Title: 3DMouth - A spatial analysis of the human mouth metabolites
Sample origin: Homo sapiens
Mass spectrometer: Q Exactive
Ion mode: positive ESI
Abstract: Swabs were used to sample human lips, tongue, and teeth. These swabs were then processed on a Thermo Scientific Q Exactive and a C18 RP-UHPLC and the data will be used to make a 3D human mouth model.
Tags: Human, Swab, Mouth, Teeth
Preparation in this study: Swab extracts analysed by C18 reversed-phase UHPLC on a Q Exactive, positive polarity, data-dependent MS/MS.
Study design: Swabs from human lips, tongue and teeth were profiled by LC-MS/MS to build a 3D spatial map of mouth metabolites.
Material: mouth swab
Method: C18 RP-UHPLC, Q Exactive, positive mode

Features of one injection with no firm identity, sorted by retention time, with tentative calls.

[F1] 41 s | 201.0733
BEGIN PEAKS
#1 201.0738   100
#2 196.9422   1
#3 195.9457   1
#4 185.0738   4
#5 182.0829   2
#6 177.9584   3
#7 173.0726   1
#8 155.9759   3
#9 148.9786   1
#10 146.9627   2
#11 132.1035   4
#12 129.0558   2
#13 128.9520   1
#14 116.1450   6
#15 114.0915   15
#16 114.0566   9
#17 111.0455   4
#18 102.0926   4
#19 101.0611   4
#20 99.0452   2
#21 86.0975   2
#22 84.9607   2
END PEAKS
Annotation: No annotation.

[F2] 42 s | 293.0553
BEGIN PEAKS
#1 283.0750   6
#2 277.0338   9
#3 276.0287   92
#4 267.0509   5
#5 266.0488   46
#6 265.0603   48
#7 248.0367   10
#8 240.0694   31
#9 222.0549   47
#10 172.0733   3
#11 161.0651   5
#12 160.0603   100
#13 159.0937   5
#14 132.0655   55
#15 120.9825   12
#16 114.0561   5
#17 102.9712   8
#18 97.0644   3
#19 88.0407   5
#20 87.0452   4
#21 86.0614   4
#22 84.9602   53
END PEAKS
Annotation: Likely iron adduct ion: FeC10H18N2O3Na+.

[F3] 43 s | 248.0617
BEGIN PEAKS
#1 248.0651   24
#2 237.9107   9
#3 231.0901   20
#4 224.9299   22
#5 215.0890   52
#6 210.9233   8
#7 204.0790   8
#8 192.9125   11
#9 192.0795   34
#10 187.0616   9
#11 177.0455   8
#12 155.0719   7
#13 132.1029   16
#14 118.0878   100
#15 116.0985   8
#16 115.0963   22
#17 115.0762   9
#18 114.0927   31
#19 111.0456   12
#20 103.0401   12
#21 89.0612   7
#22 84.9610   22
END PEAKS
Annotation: Fragments with one fitting formula: 114.0927 C6H12NO+, 103.0401 C4H7O3+.
